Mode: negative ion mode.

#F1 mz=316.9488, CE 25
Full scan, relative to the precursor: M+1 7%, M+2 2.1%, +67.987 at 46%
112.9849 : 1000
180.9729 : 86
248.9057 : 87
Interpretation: Reads as inorganic or metal-containing ion. Estimated probability 0.80. Observed at 383 s.

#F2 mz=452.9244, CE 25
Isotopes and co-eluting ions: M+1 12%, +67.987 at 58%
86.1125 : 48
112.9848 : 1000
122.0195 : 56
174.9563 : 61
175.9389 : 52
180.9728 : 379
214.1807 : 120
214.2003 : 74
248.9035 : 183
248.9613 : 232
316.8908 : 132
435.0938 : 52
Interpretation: Reads as inorganic or metal-containing ion. Estimated probability 0.80. Observed at 384 s.

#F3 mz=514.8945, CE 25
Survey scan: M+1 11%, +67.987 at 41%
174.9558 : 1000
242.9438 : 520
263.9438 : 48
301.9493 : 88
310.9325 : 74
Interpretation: Reads as inorganic or metal-containing ion. Estimated probability 0.80. Observed at 384 s.

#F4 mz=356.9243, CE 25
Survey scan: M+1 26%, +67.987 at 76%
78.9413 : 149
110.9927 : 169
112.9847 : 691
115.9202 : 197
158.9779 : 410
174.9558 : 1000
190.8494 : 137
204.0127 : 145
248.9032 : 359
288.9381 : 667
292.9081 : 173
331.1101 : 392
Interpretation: Reads as inorganic or metal-containing ion. Estimated probability 0.80. Observed at 384 s.

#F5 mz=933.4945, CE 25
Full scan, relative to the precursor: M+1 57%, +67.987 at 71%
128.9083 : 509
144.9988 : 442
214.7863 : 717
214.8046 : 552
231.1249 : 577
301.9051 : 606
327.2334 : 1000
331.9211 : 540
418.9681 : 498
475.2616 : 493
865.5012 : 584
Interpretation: Best ion formula, uncertain: C46H79O15P2-. A better scan would help confirm this. Observed at 384 s.

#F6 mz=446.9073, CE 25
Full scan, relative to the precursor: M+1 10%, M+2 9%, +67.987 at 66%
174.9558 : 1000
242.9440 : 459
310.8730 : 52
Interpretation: Reads as inorganic or metal-containing ion. Estimated probability 0.80. Observed at 384 s.

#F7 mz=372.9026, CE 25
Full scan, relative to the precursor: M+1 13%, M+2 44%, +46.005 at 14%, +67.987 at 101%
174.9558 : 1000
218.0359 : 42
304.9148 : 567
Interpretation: Reads as inorganic or metal-containing ion. Estimated probability 0.80. Observed at 385 s.

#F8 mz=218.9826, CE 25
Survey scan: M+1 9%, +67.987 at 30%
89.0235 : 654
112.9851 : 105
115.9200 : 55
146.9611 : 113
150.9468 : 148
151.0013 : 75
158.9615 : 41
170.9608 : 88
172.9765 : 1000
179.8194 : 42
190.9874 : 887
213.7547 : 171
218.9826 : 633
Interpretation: Reads as inorganic or metal-containing ion. Estimated probability 0.80. Observed at 385 s.

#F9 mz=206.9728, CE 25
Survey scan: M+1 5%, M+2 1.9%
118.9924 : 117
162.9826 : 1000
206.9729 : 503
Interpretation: Reads as inorganic or metal-containing ion. Estimated probability 0.80. Observed at 386 s.

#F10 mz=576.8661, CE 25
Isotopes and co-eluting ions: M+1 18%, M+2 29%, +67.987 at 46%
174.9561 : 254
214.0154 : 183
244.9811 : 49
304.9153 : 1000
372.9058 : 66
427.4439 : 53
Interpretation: Reads as inorganic or metal-containing ion. Estimated probability 0.80. Observed at 386 s.

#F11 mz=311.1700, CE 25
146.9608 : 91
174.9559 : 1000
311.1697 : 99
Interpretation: Best ion formula, uncertain: C17H27O3S-. This spectrum alone may not be enough to confirm it. Much of the strong signal is not assigned to this ion. The spectrum may be mixed. Observed at 386 s.

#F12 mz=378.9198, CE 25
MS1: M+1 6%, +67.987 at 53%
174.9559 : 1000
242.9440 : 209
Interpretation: Reads as inorganic or metal-containing ion. Estimated probability 0.80. Observed at 387 s.

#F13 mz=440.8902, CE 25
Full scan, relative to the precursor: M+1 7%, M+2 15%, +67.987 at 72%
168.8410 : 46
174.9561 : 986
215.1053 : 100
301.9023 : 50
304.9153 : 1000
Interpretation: Reads as inorganic or metal-containing ion. Estimated probability 0.80. Observed at 387 s.

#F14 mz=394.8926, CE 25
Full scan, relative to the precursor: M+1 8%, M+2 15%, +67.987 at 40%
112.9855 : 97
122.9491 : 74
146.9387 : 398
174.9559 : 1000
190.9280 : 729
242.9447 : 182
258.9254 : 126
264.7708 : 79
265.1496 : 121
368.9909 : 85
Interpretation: Reads as inorganic or metal-containing ion. Estimated probability 0.80. Observed at 387 s.

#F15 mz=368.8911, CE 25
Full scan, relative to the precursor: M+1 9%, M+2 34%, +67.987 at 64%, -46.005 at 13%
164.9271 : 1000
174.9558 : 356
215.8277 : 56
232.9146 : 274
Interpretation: Reads as inorganic or metal-containing ion. Estimated probability 0.80. Observed at 387 s.

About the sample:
Organism: Homo sapiens
MS platform: ABI Sciex 6600 TripleTOF
Study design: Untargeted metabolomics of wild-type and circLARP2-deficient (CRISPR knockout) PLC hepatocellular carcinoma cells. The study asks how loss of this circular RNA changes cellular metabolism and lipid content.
Material: Cultured cells
Strain: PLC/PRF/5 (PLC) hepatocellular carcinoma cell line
Genotype: wild type
Sample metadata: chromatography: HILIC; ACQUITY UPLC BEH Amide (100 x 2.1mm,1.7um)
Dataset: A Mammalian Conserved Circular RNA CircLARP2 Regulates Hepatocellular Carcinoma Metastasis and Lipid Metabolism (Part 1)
